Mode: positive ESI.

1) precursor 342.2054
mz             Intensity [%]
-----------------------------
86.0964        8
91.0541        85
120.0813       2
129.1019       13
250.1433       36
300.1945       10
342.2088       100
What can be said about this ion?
Tentative formulas, best first: C21H28NO3+ (score 0.88, explains 63%). Top candidate: [M+H]+ of C21H27NO3. Assuming C21H28NO3+: fragment formulas: 300.1945 C19H26NO2+, 250.1433 C14H20NO3+, 91.0541 C7H7+, 86.0964 C5H12N+. Precursor loses C2H2O to 300.1945. Eluted at 168 s.

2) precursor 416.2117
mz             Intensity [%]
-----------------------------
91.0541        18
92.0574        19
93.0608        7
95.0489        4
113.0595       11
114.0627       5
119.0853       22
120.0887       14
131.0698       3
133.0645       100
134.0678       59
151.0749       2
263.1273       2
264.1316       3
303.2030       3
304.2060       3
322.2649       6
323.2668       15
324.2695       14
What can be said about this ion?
By mass alone: 119.0853 C9H11+, 113.0595 C6H9O2+, 91.0541 C7H7+. Commonly read as 91.0541 (benzyl or tropylium), though other structures fit. Eluted at 286 s.

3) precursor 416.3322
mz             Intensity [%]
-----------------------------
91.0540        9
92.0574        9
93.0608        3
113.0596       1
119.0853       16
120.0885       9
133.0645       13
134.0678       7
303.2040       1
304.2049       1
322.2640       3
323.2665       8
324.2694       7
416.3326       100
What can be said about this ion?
By mass alone: 119.0853 C9H11+, 113.0596 C6H9O2+, 91.0540 C7H7+. Commonly read as 91.0540 (benzyl or tropylium), though other structures fit. Eluted at 287 s.

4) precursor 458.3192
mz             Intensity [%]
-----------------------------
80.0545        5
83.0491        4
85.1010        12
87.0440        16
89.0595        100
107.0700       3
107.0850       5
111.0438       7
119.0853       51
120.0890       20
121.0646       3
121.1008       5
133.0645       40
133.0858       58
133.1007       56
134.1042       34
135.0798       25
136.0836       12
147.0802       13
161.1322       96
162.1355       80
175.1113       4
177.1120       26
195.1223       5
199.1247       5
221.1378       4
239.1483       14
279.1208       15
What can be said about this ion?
By mass alone: 161.1322 C12H17+, 133.1007 C10H13+, 133.0858 C6H13O3+, 121.1008 C9H13+, 119.0853 C9H11+, 111.0438 C6H7O2+, 107.0850 C8H11+, 89.0595 C4H9O2+, 87.0440 C4H7O2+, 85.1010 C6H13+. Commonly read as 133.0858 (polyethylene glycol unit), 89.0595 (polyethylene glycol unit), though other structures fit. Eluted at 305 s.

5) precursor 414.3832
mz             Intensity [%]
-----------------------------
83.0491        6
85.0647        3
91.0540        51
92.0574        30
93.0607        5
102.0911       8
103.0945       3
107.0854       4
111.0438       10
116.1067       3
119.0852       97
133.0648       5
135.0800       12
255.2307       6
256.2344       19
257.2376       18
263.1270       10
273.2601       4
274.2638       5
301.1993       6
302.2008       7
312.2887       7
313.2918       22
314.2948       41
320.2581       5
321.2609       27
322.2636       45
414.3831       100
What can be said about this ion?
Tentative formulas, best first: C27H48N3+ (score 0.10, explains 31%). By mass alone: 135.0800 C9H11O+, 119.0852 C9H11+, 111.0438 C6H7O2+, 102.0911 C5H12NO+, 91.0540 C7H7+, 83.0491 C5H7O+. Commonly read as 91.0540 (benzyl or tropylium), though other structures fit. Eluted at 311 s.

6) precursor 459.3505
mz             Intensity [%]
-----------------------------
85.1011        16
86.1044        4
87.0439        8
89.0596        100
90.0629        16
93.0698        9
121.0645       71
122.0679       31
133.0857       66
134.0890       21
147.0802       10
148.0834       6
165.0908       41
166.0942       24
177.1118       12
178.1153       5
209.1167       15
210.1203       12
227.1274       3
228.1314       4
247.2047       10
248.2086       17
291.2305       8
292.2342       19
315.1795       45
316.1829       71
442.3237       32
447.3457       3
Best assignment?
Ion C25H48NO6+, likely [M+NH4]+ of C25H44O6; structure open. What was isolated is the M+1 isotope of that ion. Estimated probability 0.78. Eluted at 332 s.

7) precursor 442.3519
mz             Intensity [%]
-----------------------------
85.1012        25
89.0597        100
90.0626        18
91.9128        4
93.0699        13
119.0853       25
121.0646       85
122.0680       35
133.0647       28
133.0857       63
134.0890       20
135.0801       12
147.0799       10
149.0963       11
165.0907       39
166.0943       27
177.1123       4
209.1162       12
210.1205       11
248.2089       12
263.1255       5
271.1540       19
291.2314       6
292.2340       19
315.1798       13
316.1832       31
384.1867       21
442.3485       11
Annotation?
Ion formula C25H48NO5+; adduct and structure open. This scan alone may not settle the call. Estimated probability 0.93. Eluted at 341 s.
Fragment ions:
m/z 85.1012 C6H13+
m/z 93.0699 C7H9+
m/z 119.0853 C9H11+
m/z 121.0646 C8H9O+
m/z 133.0647 C9H9O+
m/z 135.0801 C9H11O+
m/z 147.0799 C10H11O+
m/z 149.0963 C10H13O+
m/z 165.0907 C10H13O2+
m/z 209.1162 C12H17O3+
m/z 271.1540 C14H23O5+ (loss of C11H25N)
m/z 442.3485 precursor

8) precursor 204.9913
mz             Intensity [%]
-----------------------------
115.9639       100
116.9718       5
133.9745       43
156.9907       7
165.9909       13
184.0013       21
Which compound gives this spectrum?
Reads as inorganic or metal-containing ion. Estimated probability 0.80. Eluted at 476 s.

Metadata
Organism: Homo sapiens
Instrument: Q Exactive
Preparation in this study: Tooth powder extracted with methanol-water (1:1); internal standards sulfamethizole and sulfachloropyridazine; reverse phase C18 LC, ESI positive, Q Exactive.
Extract: methanol-water (1:1)
Material: tooth powder
Method: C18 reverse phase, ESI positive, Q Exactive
Clinical group: no disease reported
Project: phase2 1000 teeth
Tags: Teeth, Stains
